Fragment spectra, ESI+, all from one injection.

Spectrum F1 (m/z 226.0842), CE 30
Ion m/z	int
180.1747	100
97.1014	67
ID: The ion is C9H17KNO3+. This ion alone may not settle the call. RT = 14.9 min

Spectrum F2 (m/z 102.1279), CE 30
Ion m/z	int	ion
102.1278	100	C6H16N+ (precursor)
74.0966	19	C4H12N+
56.0499	16
58.0655	10	C3H8N+
85.0285	3
74.0603	2
72.0807	2	C4H10N+
84.0441	2
ID: [M+H]+ of C6H15N, probably Triethylamine, CCN(CC)CC. RT = 14.9 min.
Chance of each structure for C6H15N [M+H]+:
- Triethylamine, CCN(CC)CC, p=0.72
- other, p=0.28

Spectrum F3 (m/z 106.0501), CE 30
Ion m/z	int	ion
60.0447	100	C2H6NO+
64.9274	29
88.0388	12	C3H6NO2+
59.9293	3
ID: [M+H]+ of C3H7NO3; best candidate, uncertain: SERINE, NC(CO)C(=O)O. RT = 14.9 min.
Chance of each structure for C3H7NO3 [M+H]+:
- SERINE, NC(CO)C(=O)O, p=0.62
- other, p=0.38

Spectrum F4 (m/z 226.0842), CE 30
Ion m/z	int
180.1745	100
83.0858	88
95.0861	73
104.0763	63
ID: The ion is C9H17KNO3+. This ion alone may not settle the call. RT = 14.9 min

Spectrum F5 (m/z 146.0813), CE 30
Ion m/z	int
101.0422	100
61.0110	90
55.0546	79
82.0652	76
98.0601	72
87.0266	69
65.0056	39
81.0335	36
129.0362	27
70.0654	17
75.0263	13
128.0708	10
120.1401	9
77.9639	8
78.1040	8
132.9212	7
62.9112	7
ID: The ion is C6H12NO3+. The spectrum may be mixed. RT = 14.9 min

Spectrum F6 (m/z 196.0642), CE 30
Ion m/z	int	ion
196.0646	100	C6H14NO4S+ (precursor)
84.0446	25	C4H6NO+
95.0856	23
81.0701	19	C6H9+
ID: Likely formula C6H13NO4S ([M+H]+, ion C6H14NO4S+). This scan alone may not settle the call. The spectrum may be mixed. RT = 14.9 min.
Chance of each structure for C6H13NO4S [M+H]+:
- MES, O=S(=O)(O)CCN1CCOCC1, p=0.10
- other, p=0.90

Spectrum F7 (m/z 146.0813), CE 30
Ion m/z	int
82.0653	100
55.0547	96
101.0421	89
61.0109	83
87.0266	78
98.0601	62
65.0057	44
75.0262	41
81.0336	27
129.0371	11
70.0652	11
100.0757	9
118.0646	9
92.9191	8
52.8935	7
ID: Tentatively N-Isobutyrylglycine, CC(C)C(=O)NCC(=O)O or a related isomer (C6H11NO3, [M+H]+). The spectrum may be mixed. RT = 14.9 min

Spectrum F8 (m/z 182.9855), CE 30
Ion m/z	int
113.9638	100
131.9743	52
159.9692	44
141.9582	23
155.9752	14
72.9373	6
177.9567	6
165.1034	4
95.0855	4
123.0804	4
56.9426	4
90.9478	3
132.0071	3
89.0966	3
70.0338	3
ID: Reads as inorganic or metal-containing ion. RT = 14.9 min

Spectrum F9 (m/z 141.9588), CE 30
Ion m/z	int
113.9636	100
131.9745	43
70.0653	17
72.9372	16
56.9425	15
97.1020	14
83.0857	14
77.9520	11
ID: Reads as inorganic or metal-containing ion. The spectrum may be mixed. RT = 14.9 min

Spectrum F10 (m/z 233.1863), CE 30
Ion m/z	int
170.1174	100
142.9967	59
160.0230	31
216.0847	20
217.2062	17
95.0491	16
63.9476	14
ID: Best ion formula, uncertain: C11H25N2O3+. Much of the strong signal is not assigned to this ion. The spectrum may be mixed. RT = 14.9 min

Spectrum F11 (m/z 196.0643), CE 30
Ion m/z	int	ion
196.0648	100	C6H14NO4S+ (precursor)
84.0446	26	C4H6NO+
81.0701	26	C6H9+
95.0856	25
ID: Likely formula C6H13NO4S ([M+H]+, ion C6H14NO4S+). This scan alone may not settle the call. The spectrum may be mixed. RT = 14.9 min.
Chance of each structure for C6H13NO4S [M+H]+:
- MES, O=S(=O)(O)CCN1CCOCC1, p=0.10
- other, p=0.90

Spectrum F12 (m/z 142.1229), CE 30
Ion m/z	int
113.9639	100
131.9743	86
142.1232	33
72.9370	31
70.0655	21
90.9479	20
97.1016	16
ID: The ion is C8H16NO+. Possibly formed in the source. Much of the strong signal is not assigned to this ion. The spectrum may be mixed. RT = 14.9 min

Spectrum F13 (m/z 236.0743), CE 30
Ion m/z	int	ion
219.0476	100	C12H11O2S+
216.7550	28
141.0005	16	C6H5O2S+
69.9093	8
ID: Best ion formula, uncertain: C12H14NO2S+. RT = 14.9 min

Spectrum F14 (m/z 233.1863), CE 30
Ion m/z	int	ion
170.1173	100	C9H16NO2+
160.0231	27
216.0861	22
116.8933	17
220.2400	14
ID: Best ion formula, uncertain: C11H25N2O3+. RT = 14.9 min

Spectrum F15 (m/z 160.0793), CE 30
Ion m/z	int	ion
95.0493	100	C6H7O+
142.9962	67
96.0810	53	C6H10N+
105.0449	39
160.0792	37	C7H14NOS+ (precursor)
53.0390	27	C4H5+
69.0701	19	C5H9+
67.0543	16	C5H7+
65.0057	12	CH5OS+
79.0542	9	C6H7+
115.0578	9	C6H11S+
77.0389	8	C6H5+
61.0109	4	C2H5S+
70.0652	3
114.0907	2
55.0546	2
97.1016	2
142.0872	2
99.0667	2
58.8927	2
ID: [M+H]+ of C7H13NOS; best candidate, uncertain: 6-methylsulfinylhexanenitrile, C[S+]([O-])CCCCCC#N. RT = 14.9 min.
Chance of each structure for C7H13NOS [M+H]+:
- 6-methylsulfinylhexanenitrile, C[S+]([O-])CCCCCC#N, p=0.52
- 6-(methylthio)hexanenitrile oxide, CSCCCCCC#[N+][O-], p=0.07
- other, p=0.41

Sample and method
Sample origin: Arabidopsis thaliana
MS platform: Thermo Q Exactive HF hybrid Orbitrap
Sample: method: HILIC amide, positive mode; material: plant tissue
Title: Arabidopsis Nit1 knockout metabolomics
Repository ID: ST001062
